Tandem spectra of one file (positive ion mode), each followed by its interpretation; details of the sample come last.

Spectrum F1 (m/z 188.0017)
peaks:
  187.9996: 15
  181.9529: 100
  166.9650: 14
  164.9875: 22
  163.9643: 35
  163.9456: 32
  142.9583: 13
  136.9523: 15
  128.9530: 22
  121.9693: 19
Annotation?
Likely inorganic or metal-containing ion. RT = 851 s

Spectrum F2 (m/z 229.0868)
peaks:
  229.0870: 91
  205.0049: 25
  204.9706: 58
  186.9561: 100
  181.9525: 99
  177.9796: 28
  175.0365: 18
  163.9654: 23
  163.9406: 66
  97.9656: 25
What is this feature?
Tentative composition C14H13O3+. This spectrum alone may not be enough to confirm it. Much of the strong signal is not assigned to this ion. RT = 851 s

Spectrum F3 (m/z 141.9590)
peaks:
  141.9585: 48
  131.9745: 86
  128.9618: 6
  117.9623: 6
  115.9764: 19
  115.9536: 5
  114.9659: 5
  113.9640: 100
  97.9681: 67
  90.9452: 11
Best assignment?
Likely inorganic or metal-containing ion. RT = 852 s

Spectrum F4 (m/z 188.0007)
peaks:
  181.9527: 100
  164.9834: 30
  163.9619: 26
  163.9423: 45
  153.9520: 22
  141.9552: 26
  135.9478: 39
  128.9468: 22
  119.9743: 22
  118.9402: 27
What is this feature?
Likely inorganic or metal-containing ion. RT = 852 s

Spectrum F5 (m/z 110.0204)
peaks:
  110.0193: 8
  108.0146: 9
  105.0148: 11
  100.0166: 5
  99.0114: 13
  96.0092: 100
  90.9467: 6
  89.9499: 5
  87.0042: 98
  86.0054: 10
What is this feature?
Reads as magnesium adduct ion (MgC2H4N3O+). This scan alone may not settle the call. RT = 854 s

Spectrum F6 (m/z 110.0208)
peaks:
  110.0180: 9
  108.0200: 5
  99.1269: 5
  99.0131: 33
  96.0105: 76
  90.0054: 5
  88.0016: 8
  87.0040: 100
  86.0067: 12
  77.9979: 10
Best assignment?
Reads as magnesium adduct ion (MgC2H4N3O+). This scan alone may not settle the call. RT = 855 s

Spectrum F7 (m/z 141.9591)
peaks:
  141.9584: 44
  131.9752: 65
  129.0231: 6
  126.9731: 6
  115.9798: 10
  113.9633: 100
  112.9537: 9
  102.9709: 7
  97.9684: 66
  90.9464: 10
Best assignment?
Likely inorganic or metal-containing ion. RT = 856 s

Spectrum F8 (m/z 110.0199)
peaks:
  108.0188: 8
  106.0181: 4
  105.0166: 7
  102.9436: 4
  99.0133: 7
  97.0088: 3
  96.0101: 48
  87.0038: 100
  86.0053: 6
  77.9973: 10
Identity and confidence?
Reads as magnesium adduct ion (MgC2H4N3O+). This scan alone may not settle the call. RT = 856 s

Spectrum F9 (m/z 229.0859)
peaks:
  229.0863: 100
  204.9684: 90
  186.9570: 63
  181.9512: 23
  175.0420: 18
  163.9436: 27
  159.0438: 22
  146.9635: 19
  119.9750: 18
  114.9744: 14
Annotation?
Tentative composition C14H13O3+. This spectrum alone may not be enough to confirm it. Much of the strong signal is not assigned to this ion. RT = 858 s

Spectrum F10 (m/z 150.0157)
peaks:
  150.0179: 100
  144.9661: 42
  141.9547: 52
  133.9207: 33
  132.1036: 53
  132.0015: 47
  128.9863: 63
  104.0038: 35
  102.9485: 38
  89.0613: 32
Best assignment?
Likely inorganic or metal-containing ion. RT = 859 s

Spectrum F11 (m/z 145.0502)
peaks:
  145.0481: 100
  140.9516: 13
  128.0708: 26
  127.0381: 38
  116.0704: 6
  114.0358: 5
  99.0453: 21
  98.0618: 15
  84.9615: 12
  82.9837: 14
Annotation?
Precursor loses CH2O2 to 99.0453. No formula scored well. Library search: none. RT = 863 s

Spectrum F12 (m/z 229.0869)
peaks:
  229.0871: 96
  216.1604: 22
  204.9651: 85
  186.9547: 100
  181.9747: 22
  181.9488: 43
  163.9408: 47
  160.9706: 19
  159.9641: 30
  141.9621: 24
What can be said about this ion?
Tentative composition C14H13O3+. This spectrum alone may not be enough to confirm it. Much of the strong signal is not assigned to this ion. RT = 863 s

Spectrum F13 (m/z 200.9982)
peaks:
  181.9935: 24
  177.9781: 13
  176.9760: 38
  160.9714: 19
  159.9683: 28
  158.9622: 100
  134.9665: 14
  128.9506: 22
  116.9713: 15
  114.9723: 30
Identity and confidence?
Likely inorganic or metal-containing ion. RT = 864 s

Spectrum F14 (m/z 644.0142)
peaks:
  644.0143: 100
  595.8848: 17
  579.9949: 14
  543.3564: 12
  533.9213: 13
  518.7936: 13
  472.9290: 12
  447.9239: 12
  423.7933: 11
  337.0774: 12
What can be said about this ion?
Likely inorganic or metal-containing ion. RT = 865 s

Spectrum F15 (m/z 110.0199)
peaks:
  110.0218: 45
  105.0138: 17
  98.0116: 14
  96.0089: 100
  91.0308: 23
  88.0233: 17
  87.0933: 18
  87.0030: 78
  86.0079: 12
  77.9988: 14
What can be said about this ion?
Reads as magnesium adduct ion (MgC2H7O2Na+). This scan alone may not settle the call. RT = 865 s

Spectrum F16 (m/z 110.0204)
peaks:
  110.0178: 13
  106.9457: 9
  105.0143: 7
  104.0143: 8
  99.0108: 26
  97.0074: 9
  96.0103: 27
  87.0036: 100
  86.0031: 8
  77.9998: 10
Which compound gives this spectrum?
Reads as magnesium adduct ion (MgC2H4N3O+). This scan alone may not settle the call. RT = 867 s

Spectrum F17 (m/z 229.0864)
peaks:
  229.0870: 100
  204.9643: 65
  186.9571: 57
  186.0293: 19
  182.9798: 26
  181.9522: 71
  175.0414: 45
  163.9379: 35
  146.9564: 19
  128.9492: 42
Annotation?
Tentative composition C14H13O3+. This spectrum alone may not be enough to confirm it. Much of the strong signal is not assigned to this ion. RT = 867 s

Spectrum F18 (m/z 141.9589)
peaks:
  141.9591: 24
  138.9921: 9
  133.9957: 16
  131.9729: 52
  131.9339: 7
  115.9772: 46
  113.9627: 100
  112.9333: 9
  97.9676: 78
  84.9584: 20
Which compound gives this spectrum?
Likely inorganic or metal-containing ion. RT = 867 s

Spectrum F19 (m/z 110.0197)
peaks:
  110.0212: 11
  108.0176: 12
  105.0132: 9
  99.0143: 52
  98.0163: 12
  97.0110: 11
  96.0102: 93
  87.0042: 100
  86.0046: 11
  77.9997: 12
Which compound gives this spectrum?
Reads as magnesium adduct ion (MgC2H7O2Na+). RT = 868 s

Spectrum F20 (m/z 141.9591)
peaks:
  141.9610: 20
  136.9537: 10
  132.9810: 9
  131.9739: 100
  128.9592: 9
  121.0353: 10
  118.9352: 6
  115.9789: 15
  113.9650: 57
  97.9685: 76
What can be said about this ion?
Likely inorganic or metal-containing ion. RT = 868 s

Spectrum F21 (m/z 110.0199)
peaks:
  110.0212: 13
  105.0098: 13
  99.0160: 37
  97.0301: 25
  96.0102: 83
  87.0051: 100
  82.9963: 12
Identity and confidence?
Reads as magnesium adduct ion (MgC2H7O2Na+). This scan alone may not settle the call. RT = 869 s

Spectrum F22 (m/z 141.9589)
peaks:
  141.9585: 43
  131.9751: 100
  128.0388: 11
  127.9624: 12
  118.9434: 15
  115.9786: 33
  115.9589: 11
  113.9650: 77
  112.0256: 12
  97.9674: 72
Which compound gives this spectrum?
Likely inorganic or metal-containing ion. RT = 870 s

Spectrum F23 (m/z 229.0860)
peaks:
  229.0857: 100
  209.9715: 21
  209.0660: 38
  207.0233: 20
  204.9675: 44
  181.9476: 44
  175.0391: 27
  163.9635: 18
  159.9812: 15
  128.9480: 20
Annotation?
Tentative composition C14H13O3+. This spectrum alone may not be enough to confirm it. Much of the strong signal is not assigned to this ion. RT = 870 s

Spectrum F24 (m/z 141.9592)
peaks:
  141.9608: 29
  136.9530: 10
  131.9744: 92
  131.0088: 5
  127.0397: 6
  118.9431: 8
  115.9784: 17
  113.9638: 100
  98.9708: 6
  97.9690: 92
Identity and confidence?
Likely inorganic or metal-containing ion. RT = 871 s

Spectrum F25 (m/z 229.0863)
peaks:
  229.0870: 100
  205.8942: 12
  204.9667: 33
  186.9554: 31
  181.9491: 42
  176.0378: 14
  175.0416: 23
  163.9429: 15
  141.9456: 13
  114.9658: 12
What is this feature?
Tentative composition C14H13O3+. Much of the strong signal is not assigned to this ion. RT = 871 s

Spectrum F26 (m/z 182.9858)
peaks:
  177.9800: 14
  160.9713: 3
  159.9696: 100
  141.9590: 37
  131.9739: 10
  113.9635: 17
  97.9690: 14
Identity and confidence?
Likely inorganic or metal-containing ion. RT = 872 s

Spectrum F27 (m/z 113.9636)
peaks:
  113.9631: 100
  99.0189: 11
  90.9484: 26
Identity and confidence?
Reads as iron adduct ion (FeC2H4NO+). This scan alone may not settle the call. RT = 872 s

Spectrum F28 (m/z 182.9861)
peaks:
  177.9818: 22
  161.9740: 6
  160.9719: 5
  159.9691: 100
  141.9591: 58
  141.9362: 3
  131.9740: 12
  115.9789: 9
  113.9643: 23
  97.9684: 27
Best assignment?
Likely inorganic or metal-containing ion. RT = 873 s

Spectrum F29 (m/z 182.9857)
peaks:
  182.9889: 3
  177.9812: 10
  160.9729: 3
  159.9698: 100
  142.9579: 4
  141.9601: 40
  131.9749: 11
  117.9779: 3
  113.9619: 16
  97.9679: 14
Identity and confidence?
Likely inorganic or metal-containing ion. RT = 874 s

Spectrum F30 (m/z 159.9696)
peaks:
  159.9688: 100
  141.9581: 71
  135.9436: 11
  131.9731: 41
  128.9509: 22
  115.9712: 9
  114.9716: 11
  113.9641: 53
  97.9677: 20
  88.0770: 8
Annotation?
Likely inorganic or metal-containing ion. RT = 874 s

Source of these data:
Source: Mus musculus
Instrument: Bruker impact HD (Q-TOF)
Preparation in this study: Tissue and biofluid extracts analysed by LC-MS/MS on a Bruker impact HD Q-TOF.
Run details: time: embryonic day 17.5; material: maternal liver; treatment: saline (vehicle control)
Dataset: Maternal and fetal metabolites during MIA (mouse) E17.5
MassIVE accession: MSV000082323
